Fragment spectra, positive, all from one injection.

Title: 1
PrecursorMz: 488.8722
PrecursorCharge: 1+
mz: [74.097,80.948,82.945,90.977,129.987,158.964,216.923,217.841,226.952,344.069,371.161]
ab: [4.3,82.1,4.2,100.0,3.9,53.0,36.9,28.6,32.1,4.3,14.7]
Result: Likely inorganic or metal-containing ion. Estimated probability 0.80. RT = 13.2 min

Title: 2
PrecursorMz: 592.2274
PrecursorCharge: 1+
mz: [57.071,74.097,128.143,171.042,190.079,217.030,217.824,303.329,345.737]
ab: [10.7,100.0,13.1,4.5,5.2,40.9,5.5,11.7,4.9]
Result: Small ions: 128.143 C8H18N+, 74.097 C4H12N+. No formula scored well. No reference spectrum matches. RT = 13.1 min

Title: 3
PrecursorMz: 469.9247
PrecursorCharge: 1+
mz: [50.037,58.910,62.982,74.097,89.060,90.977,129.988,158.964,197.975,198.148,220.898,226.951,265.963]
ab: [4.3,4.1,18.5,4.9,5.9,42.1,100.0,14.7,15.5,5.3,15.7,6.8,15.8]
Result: Likely inorganic or metal-containing ion. Estimated probability 0.80. RT = 13.2 min

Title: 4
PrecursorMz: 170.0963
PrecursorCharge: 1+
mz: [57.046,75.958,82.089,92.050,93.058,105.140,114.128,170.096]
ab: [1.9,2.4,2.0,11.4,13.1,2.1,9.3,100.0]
ann: [null,null,null,"C6H6N+ (C6H6 lost)","C6H7N+•",null,null,"C12H12N+ precursor"]
Result: The ion is C12H12N+. This scan alone may not settle the call. Estimated probability 0.98. RT = 13.2 min

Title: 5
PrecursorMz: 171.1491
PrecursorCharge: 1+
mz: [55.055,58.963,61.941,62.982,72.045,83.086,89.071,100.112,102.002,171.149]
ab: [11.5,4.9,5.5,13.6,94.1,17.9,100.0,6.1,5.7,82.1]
ann: ["C4H7+",null,null,null,"C3H6NO+ (C6H13N lost)","C6H11+ (C3H8N2O lost)","C3H9N2O+ (C6H10 lost)","C6H14N+ (C3H5NO lost)",null,"C9H19N2O+ precursor"]
Result: Ion C9H19N2O+, likely [M+H]+ of C9H18N2O; structure open. Estimated probability 0.89. RT = 13.2 min.
Ranked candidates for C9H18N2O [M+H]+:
19% 3-Cyclohexyl-1,1-dimethylurea, CN(C)C(=O)NC1CCCCC1
81% other

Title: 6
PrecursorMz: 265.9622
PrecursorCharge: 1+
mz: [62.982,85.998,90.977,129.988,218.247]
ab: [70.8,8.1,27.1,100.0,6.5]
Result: Likely inorganic or metal-containing ion. Estimated probability 0.80. RT = 13.1 min

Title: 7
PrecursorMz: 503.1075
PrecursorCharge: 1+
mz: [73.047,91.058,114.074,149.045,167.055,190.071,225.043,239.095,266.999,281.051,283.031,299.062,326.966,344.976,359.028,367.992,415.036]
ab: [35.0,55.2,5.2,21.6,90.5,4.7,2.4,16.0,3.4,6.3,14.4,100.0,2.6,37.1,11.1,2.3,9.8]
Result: Likely siloxane background ion. Estimated probability 0.95. RT = 13.1 min

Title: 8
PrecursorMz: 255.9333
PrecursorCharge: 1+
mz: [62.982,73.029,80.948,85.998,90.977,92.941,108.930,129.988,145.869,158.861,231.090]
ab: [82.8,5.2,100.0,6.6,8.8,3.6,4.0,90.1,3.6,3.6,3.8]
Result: Likely inorganic or metal-containing ion. Estimated probability 0.80. RT = 13.1 min

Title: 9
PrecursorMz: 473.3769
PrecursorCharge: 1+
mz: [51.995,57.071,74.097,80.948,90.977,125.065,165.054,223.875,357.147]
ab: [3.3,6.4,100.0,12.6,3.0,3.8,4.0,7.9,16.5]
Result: Small ions: 74.097 C4H12N+. Tentative formulas, best first: C26H53N2O3S+ (33% of fragment height). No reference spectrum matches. RT = 13.1 min

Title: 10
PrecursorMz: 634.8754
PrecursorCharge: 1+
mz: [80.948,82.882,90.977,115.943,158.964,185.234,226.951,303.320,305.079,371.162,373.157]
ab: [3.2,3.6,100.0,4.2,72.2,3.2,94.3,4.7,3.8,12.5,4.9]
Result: Likely inorganic or metal-containing ion. Estimated probability 0.80. RT = 13.2 min

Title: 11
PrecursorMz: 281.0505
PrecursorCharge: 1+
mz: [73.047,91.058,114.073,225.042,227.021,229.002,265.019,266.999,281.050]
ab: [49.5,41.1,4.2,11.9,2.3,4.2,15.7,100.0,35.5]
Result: Likely siloxane background ion. Estimated probability 0.95. RT = 13.1 min

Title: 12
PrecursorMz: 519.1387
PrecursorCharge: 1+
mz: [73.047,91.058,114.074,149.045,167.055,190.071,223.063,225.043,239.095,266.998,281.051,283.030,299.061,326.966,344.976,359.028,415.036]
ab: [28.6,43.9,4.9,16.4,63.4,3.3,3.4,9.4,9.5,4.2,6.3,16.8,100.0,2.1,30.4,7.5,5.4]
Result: Likely siloxane background ion. Estimated probability 0.95. RT = 13.1 min

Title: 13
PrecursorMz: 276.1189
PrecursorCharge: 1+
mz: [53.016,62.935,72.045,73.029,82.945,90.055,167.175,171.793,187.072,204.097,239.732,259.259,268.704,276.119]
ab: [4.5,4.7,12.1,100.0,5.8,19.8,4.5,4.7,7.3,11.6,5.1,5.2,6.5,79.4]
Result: Small ions: 90.055 C3H8NO2+, 72.045 C3H6NO+. No formula scored well. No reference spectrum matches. RT = 13.3 min

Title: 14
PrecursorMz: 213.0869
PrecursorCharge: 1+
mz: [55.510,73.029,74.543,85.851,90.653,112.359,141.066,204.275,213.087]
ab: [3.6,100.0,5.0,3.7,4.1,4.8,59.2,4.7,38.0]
ann: [null,"C3H5O2+",null,null,null,null,"C6H9N2O2+ (C3H4O2 lost)",null,"C9H13N2O4+ precursor"]
Result: Ion C9H13N2O4+, likely [M+H]+ of C9H12N2O4; structure open. Estimated probability 0.84. RT = 13.3 min.
Ranked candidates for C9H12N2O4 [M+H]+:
15% 3-[3-(2-carboxyethyl)imidazol-3-ium-1-yl]propanoic acid, O=C([O-])CC[n+]1ccn(CCC(=O)O)c1
85% other

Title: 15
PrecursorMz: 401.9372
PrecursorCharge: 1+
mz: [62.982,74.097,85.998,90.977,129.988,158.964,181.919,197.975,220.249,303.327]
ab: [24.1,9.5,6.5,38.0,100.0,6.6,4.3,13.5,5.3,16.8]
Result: Likely inorganic or metal-containing ion. Estimated probability 0.80. RT = 13.3 min

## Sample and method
Source given for the study: environmental samples
MS platform: Q Exactive
This injection: method: LC-MS/MS positive mode, Q Exactive; setting: shipboard incubation experiment; material: seawater dissolved organic matter (PPL extract)
Study: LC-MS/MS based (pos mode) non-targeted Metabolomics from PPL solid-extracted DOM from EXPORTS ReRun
